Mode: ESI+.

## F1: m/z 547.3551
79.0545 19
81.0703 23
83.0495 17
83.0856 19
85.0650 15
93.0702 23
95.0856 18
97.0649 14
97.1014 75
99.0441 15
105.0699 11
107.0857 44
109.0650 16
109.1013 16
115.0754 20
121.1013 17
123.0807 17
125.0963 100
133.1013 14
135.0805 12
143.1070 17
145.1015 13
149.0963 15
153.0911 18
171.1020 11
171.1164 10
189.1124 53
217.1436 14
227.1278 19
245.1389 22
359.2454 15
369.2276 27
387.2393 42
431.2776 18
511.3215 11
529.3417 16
Low-mass fragments fit 115.0754 C6H11O2+, 107.0857 C8H11+, 97.1014 C7H13+, 93.0702 C7H9+, 81.0703 C6H9+. No formula scored well. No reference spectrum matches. RT = 303 s

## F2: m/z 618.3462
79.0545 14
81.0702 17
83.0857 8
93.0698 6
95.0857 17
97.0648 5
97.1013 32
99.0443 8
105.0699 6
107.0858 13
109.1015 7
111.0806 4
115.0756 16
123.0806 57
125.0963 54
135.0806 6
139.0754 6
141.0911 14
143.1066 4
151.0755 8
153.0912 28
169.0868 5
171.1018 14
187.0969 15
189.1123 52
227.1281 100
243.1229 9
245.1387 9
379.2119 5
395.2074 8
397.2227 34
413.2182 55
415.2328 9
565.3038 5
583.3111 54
Low-mass fragments fit 123.0806 C8H11O+, 115.0756 C6H11O2+, 97.1013 C7H13+, 95.0857 C7H11+, 81.0702 C6H9+. No formula scored well. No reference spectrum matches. RT = 306 s

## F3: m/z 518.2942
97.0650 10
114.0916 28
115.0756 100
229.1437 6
Best ion formula, uncertain: C23H45NNaO10+. This ion alone may not settle the call. (p = 0.62). RT = 301 s

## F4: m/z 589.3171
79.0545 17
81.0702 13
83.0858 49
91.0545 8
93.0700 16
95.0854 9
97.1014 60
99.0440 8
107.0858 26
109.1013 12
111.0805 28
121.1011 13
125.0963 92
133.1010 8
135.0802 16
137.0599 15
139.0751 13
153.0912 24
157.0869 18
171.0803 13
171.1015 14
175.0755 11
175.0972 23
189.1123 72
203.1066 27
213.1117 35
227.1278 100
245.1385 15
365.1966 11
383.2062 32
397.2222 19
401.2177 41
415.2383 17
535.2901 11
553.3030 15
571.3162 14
Candidate ion formulas, none certain: C36H45O7+ (87% of fragment height). If C36H45O7+: fragment formulas: 227.1278 C12H19O4+, 189.1123 C9H17O4+. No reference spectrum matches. RT = 303 s

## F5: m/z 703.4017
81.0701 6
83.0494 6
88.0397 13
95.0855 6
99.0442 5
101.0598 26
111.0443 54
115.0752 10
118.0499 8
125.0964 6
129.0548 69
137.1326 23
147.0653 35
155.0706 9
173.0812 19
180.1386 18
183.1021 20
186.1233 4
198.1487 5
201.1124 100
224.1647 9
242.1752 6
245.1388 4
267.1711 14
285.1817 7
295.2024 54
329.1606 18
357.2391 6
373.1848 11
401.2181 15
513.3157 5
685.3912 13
Losses from the precursor: H2O to 685.3912. Best ion formula, uncertain: C34H59N2O13+. This ion alone may not settle the call. (p = 0.55). RT = 304 s

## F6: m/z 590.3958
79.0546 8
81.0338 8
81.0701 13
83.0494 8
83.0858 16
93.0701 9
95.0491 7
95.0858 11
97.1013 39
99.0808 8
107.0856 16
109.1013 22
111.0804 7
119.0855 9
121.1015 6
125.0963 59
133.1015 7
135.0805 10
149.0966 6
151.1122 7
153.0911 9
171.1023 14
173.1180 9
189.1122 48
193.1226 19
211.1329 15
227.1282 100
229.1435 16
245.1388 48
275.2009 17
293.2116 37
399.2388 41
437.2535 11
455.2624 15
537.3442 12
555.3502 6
Low-mass fragments fit 171.1023 C9H15O3+, 109.1013 C8H13+, 107.0856 C8H11+, 97.1013 C7H13+, 83.0858 C6H11+. No formula scored well. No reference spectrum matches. RT = 306 s

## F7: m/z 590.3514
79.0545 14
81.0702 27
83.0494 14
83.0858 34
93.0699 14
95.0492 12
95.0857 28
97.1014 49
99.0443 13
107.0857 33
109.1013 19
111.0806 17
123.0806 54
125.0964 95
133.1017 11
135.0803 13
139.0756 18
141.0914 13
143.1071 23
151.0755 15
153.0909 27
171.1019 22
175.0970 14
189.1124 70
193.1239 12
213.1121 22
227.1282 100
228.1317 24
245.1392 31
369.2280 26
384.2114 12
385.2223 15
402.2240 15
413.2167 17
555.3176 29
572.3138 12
Low-mass fragments fit 123.0806 C8H11O+, 107.0857 C8H11+, 97.1014 C7H13+, 95.0857 C7H11+, 83.0858 C6H11+. No formula scored well. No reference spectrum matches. RT = 301 s

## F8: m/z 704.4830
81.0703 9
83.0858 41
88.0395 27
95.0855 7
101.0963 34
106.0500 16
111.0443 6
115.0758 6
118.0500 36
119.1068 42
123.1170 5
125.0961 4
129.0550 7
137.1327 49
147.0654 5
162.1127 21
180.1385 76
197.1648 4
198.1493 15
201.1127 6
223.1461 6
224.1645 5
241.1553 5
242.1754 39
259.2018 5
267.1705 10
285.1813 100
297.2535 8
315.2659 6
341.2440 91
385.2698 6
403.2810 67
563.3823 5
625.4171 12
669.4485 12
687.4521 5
Best ion formula, uncertain: C34H66N5O10+. This ion alone may not settle the call. (p = 0.76). RT = 302 s

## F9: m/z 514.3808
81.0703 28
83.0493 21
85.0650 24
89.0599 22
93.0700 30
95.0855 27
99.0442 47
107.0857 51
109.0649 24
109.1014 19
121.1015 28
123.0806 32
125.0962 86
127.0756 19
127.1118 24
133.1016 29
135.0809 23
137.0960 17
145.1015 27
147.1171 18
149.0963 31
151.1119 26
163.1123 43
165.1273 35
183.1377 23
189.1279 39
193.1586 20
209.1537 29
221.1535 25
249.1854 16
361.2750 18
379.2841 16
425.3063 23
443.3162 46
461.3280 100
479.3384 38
Low-mass fragments fit 163.1123 C11H15O+, 149.0963 C10H13O+, 123.0806 C8H11O+, 107.0857 C8H11+, 99.0442 C5H7O2+. No formula scored well. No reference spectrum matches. RT = 307 s

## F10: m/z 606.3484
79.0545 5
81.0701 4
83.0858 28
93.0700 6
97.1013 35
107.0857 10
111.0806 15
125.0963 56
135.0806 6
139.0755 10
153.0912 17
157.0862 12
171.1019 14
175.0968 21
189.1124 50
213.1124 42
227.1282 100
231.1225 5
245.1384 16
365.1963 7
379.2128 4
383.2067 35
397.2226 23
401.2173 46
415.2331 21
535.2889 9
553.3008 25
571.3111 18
Losses from the precursor: H2O + NH3 to 571.3111. Fragments: 227.1282 C12H19O4+, 189.1124 C9H17O4+. Best ion formula, uncertain: C29H52NO12+. RT = 303 s

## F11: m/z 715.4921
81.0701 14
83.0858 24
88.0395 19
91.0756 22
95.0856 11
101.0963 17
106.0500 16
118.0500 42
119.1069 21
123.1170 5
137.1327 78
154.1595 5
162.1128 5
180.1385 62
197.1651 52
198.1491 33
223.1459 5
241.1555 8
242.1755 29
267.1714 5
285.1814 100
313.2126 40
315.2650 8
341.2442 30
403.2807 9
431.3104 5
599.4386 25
Low-mass fragments fit 137.1327 C10H17+, 119.1069 C6H15O2+, 118.0500 C4H8NO3+, 91.0756 C4H11O2+, 83.0858 C6H11+. Candidate ion formulas, none certain: C41H67N2O8+ (100% of fragment height). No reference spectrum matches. RT = 307 s

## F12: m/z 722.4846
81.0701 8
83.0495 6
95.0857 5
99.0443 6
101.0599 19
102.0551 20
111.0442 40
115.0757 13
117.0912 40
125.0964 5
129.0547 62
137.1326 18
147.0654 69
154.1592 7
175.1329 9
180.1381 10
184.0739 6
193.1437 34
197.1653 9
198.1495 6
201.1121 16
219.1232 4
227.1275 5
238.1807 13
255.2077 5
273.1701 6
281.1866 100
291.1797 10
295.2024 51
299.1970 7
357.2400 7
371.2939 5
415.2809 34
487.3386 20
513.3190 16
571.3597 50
Low-mass fragments fit 147.0654 C6H11O4+, 129.0547 C6H9O3+, 117.0912 C6H13O2+, 111.0442 C6H7O2+, 102.0551 C4H8NO2+. No formula scored well. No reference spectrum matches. RT = 306 s

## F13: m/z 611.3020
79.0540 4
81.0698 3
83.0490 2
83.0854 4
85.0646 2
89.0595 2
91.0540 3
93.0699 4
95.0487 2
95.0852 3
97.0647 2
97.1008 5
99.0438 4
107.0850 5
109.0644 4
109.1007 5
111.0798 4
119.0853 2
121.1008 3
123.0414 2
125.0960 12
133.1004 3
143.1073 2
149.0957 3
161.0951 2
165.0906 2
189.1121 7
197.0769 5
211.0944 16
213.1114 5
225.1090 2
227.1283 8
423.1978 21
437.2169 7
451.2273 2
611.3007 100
Low-mass fragments fit 109.1007 C8H13+, 97.1008 C7H13+, 93.0699 C7H9+, 83.0854 C6H11+, 79.0540 C6H7+. No formula scored well. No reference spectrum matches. RT = 304 s

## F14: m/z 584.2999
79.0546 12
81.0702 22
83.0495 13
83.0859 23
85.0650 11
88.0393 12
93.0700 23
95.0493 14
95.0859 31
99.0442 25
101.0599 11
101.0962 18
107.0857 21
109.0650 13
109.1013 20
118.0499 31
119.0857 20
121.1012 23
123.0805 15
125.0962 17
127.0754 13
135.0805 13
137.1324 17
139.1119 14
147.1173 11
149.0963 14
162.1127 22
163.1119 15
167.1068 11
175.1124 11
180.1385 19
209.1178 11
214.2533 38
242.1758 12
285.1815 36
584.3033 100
Low-mass fragments fit 118.0499 C4H8NO3+, 99.0442 C5H7O2+, 95.0859 C7H11+, 93.0700 C7H9+, 83.0859 C6H11+. No formula scored well. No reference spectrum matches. RT = 303 s

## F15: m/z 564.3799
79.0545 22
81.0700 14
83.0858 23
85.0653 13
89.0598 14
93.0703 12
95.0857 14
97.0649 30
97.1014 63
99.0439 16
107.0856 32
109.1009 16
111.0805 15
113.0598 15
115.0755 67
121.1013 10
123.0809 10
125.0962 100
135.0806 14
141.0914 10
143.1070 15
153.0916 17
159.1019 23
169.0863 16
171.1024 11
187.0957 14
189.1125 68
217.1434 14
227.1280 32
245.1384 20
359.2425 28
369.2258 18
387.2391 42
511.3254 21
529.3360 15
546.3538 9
Low-mass fragments fit 159.1019 C8H15O3+, 115.0755 C6H11O2+, 107.0856 C8H11+, 97.1014 C7H13+, 97.0649 C6H9O+. No formula scored well. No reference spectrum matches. RT = 302 s

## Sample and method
Organism listed for the study: Homo sapiens
Acquired on: Q Exactive
Setting: house
Material: surface swab
Extract: ethanol
Project: Homechem LCMS data
